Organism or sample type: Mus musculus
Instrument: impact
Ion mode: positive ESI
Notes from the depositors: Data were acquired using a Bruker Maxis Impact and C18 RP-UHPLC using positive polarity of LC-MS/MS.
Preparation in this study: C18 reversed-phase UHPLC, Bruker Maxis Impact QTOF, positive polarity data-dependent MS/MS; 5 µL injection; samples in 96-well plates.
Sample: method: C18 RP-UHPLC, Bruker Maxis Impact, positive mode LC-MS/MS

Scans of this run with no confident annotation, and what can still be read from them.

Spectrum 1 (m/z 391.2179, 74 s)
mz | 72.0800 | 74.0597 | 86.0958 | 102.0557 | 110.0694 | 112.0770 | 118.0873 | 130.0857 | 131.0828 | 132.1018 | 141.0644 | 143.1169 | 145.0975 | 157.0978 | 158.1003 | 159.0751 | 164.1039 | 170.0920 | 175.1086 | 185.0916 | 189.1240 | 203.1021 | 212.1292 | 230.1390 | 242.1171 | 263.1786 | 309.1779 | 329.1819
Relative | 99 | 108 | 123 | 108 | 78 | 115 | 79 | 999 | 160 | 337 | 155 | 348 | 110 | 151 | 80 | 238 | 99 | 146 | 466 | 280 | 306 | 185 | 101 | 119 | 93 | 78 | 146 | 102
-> Tentative composition C16H31N4O7+. (p = 0.66).
Peaks:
329.1819 = C14H25N4O5+ loss of C2H6O2
242.1171 = C15H16NO2+
230.1390 = C11H20NO4+
212.1292 = C11H18NO3+
203.1021 = C8H15N2O4+
189.1240 = C8H17N2O3+
185.0916 = C8H13N2O3+
175.1086 = C7H15N2O3+
170.0920 = C7H12N3O2+
159.0751 = C6H11N2O3+
157.0978 = C7H13N2O2+
145.0975 = C6H13N2O2+
143.1169 = C7H15N2O+
141.0644 = C6H9N2O2+
132.1018 = C6H14NO2+
131.0828 = C5H11N2O2+
130.0857 = C6H12NO2+
118.0873 = C5H12NO2+
112.0770 = C6H10NO+
110.0694 = C5H8N3+
102.0557 = C4H8NO2+
86.0958 = C5H12N+
74.0597 = C3H8NO+
72.0800 = C4H10N+
Structure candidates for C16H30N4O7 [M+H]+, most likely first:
CC(C)CC(NC(=O)CNC(=O)C(NC(=O)C(N)C(C)O)C(C)O)C(=O)O (in silico) 0.08
CCC(C)C(NC(=O)CNC(=O)C(NC(=O)C(N)C(C)O)C(C)O)C(=O)O (in silico) 0.05
something else 0.87

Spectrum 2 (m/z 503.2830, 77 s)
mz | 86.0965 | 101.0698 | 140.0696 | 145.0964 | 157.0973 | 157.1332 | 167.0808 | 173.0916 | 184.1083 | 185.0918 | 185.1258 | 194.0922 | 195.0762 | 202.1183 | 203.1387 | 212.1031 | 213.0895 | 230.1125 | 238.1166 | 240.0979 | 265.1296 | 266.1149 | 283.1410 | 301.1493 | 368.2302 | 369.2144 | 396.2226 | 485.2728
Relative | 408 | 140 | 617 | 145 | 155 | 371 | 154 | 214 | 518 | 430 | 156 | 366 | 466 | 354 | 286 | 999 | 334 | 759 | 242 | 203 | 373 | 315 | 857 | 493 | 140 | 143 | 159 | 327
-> C21H39N6O8+; most likely C21H38N6O8 as [M+H]+. No structure assigned. Likely class: Carboxylic acids and derivatives. (p = 0.87).
Peaks:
485.2728 = C21H37N6O7+ loss of H2O
396.2226 = C18H30N5O5+
369.2144 = C17H29N4O5+
240.0979 = C10H14N3O4+
230.1125 = C9H16N3O4+
212.1031 = C9H14N3O3+
203.1387 = C9H19N2O3+
202.1183 = C8H16N3O3+
195.0762 = C9H11N2O3+
194.0922 = C9H12N3O2+
185.0918 = C8H13N2O3+
184.1083 = C8H14N3O2+
173.0916 = C7H13N2O3+
167.0808 = C8H11N2O2+
157.1332 = C8H17N2O+
157.0973 = C7H13N2O2+
145.0964 = C6H13N2O2+
140.0696 = C7H10NO2+
101.0698 = C4H9N2O+
86.0965 = C5H12N+
Structure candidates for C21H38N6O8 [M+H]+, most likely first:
CC(C)CC(NC(=O)C(C)NC(=O)C(NC(=O)C(N)CCC(N)=O)C(C)O)C(=O)NC(C)C(=O)O (in silico) 0.13
something else 0.87

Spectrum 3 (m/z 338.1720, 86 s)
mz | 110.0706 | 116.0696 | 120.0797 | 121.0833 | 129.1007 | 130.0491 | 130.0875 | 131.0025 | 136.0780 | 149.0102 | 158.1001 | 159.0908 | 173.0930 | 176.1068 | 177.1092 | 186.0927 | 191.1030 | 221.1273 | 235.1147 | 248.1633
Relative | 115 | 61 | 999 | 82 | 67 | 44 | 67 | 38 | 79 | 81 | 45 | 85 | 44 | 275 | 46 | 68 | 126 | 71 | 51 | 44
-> Tentatively Phe-Thr-Ala, CC(NC(=O)C(NC(=O)C(N)Cc1ccccc1)C(C)O)C(=O)O or a related isomer (C16H23N3O5, [M+H]+). (p = 0.52).
Peaks:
248.1633 = C15H22NO2+ loss of CH2N2O3
221.1273 = C12H17N2O2+
191.1030 = C7H15N2O4+
186.0927 = C12H12NO+
176.1068 = C11H14NO+
173.0930 = C7H13N2O3+
159.0908 = C10H11N2+
130.0875 = C6H12NO2+
130.0491 = C5H8NO3+
116.0696 = C5H10NO2+
110.0706 = C5H8N3+
Structure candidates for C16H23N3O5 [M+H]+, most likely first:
Phe-Thr-Ala, CC(NC(=O)C(NC(=O)C(N)Cc1ccccc1)C(C)O)C(=O)O 0.36
something else 0.64

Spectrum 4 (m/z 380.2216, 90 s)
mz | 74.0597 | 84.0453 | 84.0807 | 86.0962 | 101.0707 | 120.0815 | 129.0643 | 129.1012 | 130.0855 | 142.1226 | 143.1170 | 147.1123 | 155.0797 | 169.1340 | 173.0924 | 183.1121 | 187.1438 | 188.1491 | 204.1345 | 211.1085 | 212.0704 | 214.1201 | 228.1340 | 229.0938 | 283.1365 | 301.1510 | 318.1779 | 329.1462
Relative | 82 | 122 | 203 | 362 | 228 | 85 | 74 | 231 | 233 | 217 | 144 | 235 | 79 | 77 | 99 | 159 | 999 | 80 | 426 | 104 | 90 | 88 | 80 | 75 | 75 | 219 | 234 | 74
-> Fragments with one fitting formula: 101.0707 C4H9N2O+, 86.0962 C5H12N+, 84.0807 C5H10N+, 84.0453 C4H6NO+, 74.0597 C3H8NO+. Commonly read as 84.0807 (lysine or pipecolate immonium), though other structures fit.

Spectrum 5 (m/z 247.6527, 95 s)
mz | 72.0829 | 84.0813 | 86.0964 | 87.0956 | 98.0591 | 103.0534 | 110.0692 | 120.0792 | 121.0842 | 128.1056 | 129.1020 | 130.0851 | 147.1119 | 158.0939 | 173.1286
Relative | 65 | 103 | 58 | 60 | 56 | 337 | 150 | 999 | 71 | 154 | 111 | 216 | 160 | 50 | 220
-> Unassigned.

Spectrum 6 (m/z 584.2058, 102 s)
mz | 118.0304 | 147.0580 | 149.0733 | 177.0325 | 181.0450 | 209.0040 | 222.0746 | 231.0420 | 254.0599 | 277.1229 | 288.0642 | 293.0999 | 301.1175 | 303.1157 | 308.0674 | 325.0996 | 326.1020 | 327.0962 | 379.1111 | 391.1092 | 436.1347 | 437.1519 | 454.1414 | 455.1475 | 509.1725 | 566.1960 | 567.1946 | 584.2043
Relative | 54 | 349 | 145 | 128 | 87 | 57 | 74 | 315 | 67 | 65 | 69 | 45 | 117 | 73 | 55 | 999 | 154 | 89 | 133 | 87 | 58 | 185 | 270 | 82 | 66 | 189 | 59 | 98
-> Tentative composition C21H38N5O10S2+. (p = 0.52).
Peaks:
584.2043 = C21H38N5O10S2+ precursor
566.1960 = C21H36N5O9S2+ loss of H2O
509.1725 = C19H33N4O8S2+ loss of C2H5NO2
149.0733 = C5H13N2OS+
147.0580 = C5H11N2OS+

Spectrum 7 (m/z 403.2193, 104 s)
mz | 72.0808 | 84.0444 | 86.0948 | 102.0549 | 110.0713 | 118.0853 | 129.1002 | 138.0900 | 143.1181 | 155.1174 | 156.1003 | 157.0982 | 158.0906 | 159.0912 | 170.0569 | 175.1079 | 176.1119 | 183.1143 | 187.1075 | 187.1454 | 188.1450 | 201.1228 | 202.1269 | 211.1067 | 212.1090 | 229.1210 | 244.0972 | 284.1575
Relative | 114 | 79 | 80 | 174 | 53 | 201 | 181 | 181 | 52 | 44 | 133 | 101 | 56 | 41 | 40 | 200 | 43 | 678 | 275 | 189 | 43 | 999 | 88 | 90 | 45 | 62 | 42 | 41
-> C17H31N4O7+; most likely C17H30N4O7 as [M+H]+. No structure assigned. Likely class: Polypeptides. A better scan would help confirm this. (p = 0.91).
Peaks:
244.0972 = C14H14NO3+
229.1210 = C15H17O2+
211.1067 = C10H15N2O3+
201.1228 = C9H17N2O3+
188.1450 = C13H18N+
187.1454 = C9H19N2O2+
187.1075 = C8H15N2O3+
183.1143 = C9H15N2O2+
175.1079 = C7H15N2O3+
159.0912 = C10H11N2+
158.0906 = C6H12N3O2+
157.0982 = C7H13N2O2+
155.1174 = C8H15N2O+
143.1181 = C7H15N2O+
138.0900 = C8H12NO+
118.0853 = C5H12NO2+
110.0713 = C5H8N3+
102.0549 = C4H8NO2+
86.0948 = C5H12N+
84.0444 = C4H6NO+
72.0808 = C4H10N+

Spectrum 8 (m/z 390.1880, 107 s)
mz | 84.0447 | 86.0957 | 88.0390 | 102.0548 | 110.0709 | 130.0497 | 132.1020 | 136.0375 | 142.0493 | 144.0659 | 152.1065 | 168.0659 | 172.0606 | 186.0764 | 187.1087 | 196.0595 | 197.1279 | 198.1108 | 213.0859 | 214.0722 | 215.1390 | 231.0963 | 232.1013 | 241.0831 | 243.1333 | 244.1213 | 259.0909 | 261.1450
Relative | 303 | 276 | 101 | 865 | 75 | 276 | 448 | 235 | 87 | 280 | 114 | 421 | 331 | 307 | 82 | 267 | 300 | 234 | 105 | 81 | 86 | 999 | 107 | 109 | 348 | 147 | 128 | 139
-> C16H28N3O8+; most likely C16H27N3O8 as [M+H]+. No structure assigned. (p = 0.73).
Peaks:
261.1450 = C11H21N2O5+
259.0909 = C10H15N2O6+
243.1333 = C11H19N2O4+
231.0963 = C9H15N2O5+
215.1390 = C10H19N2O3+
214.0722 = C9H12NO5+
213.0859 = C9H13N2O4+
198.1108 = C10H16NO3+
197.1279 = C10H17N2O2+
196.0595 = C9H10NO4+
187.1087 = C8H15N2O3+
186.0764 = C8H12NO4+
172.0606 = C7H10NO4+
168.0659 = C8H10NO3+
152.1065 = C9H14NO+
144.0659 = C6H10NO3+
142.0493 = C6H8NO3+
136.0375 = C7H6NO2+
132.1020 = C6H14NO2+
130.0497 = C5H8NO3+
110.0709 = C5H8N3+
102.0548 = C4H8NO2+
88.0390 = C3H6NO2+
86.0957 = C5H12N+
84.0447 = C4H6NO+

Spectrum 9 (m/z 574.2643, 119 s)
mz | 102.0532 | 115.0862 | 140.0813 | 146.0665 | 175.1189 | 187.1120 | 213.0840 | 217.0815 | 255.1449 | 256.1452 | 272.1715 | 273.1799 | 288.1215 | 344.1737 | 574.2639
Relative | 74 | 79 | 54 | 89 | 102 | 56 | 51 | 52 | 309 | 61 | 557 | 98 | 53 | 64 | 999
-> Fragments with one fitting formula: 115.0862 C5H11N2O+, 102.0532 C4H8NO2+.

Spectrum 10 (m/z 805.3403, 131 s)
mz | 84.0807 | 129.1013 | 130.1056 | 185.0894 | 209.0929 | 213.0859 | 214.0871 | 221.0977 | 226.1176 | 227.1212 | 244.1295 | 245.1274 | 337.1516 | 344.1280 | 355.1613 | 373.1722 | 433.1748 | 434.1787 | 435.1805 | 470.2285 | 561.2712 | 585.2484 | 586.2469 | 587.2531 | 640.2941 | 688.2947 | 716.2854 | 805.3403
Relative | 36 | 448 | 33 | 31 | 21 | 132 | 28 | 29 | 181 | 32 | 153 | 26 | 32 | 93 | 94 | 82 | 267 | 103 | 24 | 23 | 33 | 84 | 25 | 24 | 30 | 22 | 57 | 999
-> Tentative composition C32H53N8O14S+. (p = 0.58).
Peaks:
805.3403 = C32H53N8O14S+ precursor
226.1176 = C10H16N3O3+
84.0807 = C5H10N+

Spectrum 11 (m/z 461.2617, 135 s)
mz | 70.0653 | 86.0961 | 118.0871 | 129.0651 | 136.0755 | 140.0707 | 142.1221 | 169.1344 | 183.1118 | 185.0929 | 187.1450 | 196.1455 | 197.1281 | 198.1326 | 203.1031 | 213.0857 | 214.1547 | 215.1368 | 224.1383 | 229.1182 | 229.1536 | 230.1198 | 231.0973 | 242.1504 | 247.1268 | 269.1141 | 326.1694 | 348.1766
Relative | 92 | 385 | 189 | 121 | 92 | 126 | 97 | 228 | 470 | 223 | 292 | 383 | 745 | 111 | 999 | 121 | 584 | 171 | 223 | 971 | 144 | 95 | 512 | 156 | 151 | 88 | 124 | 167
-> Tentative composition C20H37N4O8+. (p = 0.69).
Peaks:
326.1694 = C15H24N3O5+
247.1268 = C10H19N2O5+
242.1504 = C11H20N3O3+
231.0973 = C9H15N2O5+
229.1536 = C11H21N2O3+
229.1182 = C10H17N2O4+
224.1383 = C11H18N3O2+
215.1368 = C10H19N2O3+
214.1547 = C10H20N3O2+
213.0857 = C9H13N2O4+
203.1031 = C8H15N2O4+
197.1281 = C10H17N2O2+
187.1450 = C9H19N2O2+
185.0929 = C8H13N2O3+
183.1118 = C9H15N2O2+
169.1344 = C9H17N2O+
142.1221 = C8H16NO+
140.0707 = C7H10NO2+
136.0755 = C8H10NO+
129.0651 = C5H9N2O2+
118.0871 = C5H12NO2+
86.0961 = C5H12N+
70.0653 = C4H8N+
Structure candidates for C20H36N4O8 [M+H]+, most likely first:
CC(C)CC(N)C(=O)NC(C(=O)NC(CCC(=O)O)C(=O)NC(C(=O)O)C(C)C)C(C)O (in silico) 0.11
CCC(C)C(N)C(=O)NC(C(=O)NC(CCC(=O)O)C(=O)NC(C(=O)O)C(C)C)C(C)O (in silico) 0.03
something else 0.86

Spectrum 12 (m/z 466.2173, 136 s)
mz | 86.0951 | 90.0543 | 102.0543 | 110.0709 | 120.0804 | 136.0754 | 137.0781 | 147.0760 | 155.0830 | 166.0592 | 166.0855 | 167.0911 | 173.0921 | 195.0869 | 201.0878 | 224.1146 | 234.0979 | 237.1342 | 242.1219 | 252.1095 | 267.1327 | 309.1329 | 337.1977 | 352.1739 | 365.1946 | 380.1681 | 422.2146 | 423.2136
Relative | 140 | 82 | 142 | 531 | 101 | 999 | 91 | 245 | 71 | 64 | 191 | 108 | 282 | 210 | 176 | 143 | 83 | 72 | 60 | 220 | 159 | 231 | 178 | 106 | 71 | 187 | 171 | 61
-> Fragments with one fitting formula: 102.0543 C4H8NO2+, 90.0543 C3H8NO2+, 86.0951 C5H12N+.

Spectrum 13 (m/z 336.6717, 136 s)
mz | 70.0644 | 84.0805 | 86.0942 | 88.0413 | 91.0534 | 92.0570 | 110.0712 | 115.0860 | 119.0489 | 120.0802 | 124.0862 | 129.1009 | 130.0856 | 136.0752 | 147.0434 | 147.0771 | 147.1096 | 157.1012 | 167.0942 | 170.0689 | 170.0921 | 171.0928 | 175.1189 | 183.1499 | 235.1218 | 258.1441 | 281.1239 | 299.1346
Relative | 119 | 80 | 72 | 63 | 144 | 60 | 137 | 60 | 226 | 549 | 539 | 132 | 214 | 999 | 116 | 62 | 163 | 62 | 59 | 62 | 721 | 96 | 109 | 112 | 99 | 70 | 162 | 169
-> Fragments with one fitting formula: 115.0860 C5H11N2O+, 84.0805 C5H10N+, 70.0644 C4H8N+.

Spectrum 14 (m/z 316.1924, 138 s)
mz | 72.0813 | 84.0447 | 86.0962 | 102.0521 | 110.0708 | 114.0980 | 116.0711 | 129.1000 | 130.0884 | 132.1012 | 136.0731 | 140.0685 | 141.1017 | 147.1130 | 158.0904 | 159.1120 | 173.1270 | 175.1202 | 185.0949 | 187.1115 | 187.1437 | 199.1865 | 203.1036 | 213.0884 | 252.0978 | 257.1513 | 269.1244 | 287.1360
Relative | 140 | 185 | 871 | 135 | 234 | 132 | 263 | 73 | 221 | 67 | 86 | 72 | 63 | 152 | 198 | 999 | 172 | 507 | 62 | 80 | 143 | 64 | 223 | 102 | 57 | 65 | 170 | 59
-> Fragments with one fitting formula: 116.0711 C5H10NO2+, 86.0962 C5H12N+, 72.0813 C4H10N+. Commonly read as 86.0962 (leucine or isoleucine immonium), though other structures fit.

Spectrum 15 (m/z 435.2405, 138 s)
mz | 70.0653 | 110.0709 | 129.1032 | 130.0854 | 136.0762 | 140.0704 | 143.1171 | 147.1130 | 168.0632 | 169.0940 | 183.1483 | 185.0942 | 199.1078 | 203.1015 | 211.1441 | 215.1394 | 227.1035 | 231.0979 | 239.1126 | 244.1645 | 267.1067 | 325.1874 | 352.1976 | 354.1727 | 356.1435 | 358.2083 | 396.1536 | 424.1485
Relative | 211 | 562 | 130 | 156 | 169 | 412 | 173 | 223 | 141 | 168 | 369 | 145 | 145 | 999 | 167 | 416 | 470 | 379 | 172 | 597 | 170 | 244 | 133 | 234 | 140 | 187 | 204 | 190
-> Fragments with one fitting formula: 70.0653 C4H8N+. Commonly read as 70.0653 (proline immonium), though other structures fit.

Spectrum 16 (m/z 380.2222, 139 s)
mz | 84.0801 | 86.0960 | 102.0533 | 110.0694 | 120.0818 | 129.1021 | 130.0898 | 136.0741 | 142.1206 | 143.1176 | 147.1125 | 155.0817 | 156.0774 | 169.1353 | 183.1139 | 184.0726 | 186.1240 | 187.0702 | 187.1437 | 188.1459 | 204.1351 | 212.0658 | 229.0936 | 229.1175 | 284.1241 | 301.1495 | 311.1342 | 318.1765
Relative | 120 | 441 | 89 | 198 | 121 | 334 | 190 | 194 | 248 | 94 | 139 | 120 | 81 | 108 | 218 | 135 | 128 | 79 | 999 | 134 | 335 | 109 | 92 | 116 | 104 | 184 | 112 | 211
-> Tentative composition C19H30N3O5+. A better scan would help confirm this. (p = 0.53).
Peaks:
284.1241 = C12H18N3O5+ loss of C7H12
229.1175 = C10H17N2O4+
212.0658 = C8H10N3O4+
204.1351 = C8H18N3O3+
187.1437 = C9H19N2O2+
187.0702 = C7H11N2O4+
186.1240 = C8H16N3O2+
184.0726 = C7H10N3O3+
183.1139 = C9H15N2O2+
156.0774 = C6H10N3O2+
155.0817 = C7H11N2O2+
147.1125 = C6H15N2O2+
143.1176 = C7H15N2O+
142.1206 = C8H16NO+
136.0741 = C8H10NO+
110.0694 = C5H8N3+
102.0533 = C4H8NO2+
86.0960 = C5H12N+
84.0801 = C5H10N+
Structure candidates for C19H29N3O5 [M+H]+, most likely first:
Val-Val-Tyr, CC(C)C(N)C(=O)NC(C(=O)NC(Cc1ccc(O)cc1)C(=O)O)C(C)C 0.31
something else 0.69

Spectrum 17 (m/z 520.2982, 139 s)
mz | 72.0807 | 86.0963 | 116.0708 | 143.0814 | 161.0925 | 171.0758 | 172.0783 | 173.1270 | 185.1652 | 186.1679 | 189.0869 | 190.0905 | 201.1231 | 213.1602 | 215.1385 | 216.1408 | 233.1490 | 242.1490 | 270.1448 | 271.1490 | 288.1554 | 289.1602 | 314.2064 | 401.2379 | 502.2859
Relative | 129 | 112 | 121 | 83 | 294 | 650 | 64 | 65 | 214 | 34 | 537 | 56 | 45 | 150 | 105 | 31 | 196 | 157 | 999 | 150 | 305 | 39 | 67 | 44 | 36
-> Tentatively Seryl-Threonyl-Valyl-Leucyl-Threonine, CC(C)CC(NC(=O)C(NC(=O)C(NC(=O)C(N)CO)C(C)O)C(C)C)C(=O)NC(C(=O)O)C(C)O or a related isomer (C22H41N5O9, [M+H]+). Likely class: Carboxylic acids and derivatives. (p = 0.51).
Peaks:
401.2379 = C18H33N4O6+
288.1554 = C12H22N3O5+
270.1448 = C12H20N3O4+
242.1490 = C11H20N3O3+
233.1490 = C10H21N2O4+
215.1385 = C10H19N2O3+
213.1602 = C11H21N2O2+
201.1231 = C9H17N2O3+
189.0869 = C7H13N2O4+
185.1652 = C10H21N2O+
173.1270 = C8H17N2O2+
171.0758 = C7H11N2O3+
161.0925 = C6H13N2O3+
143.0814 = C6H11N2O2+
116.0708 = C5H10NO2+
86.0963 = C5H12N+
72.0807 = C4H10N+
Structure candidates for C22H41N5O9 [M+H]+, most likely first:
Seryl-Threonyl-Valyl-Leucyl-Threonine, CC(C)CC(NC(=O)C(NC(=O)C(NC(=O)C(N)CO)C(C)O)C(C)C)C(=O)NC(C(=O)O)C(C)O 0.18
something else 0.82

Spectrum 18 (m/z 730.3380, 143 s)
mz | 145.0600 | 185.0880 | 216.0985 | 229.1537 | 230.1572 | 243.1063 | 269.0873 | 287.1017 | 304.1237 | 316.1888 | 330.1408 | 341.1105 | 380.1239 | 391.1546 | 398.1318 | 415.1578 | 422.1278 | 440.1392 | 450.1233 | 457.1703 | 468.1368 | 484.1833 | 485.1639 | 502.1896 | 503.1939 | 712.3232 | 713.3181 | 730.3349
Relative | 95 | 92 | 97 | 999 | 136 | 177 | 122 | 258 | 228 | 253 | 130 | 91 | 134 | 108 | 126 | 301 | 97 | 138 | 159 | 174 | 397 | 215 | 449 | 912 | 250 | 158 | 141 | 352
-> Neutral losses: H2O to 712.3232.

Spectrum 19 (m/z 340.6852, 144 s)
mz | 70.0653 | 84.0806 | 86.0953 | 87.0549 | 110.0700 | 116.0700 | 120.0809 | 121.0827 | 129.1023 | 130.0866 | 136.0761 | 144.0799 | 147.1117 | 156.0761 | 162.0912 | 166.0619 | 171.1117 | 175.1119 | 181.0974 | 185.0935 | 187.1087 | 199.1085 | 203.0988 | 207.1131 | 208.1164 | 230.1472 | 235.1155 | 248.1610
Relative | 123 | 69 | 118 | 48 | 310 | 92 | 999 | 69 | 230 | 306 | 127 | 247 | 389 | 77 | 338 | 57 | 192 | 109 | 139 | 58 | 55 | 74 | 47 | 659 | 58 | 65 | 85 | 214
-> Fragments with one fitting formula: 116.0700 C5H10NO2+, 86.0953 C5H12N+, 84.0806 C5H10N+, 70.0653 C4H8N+.
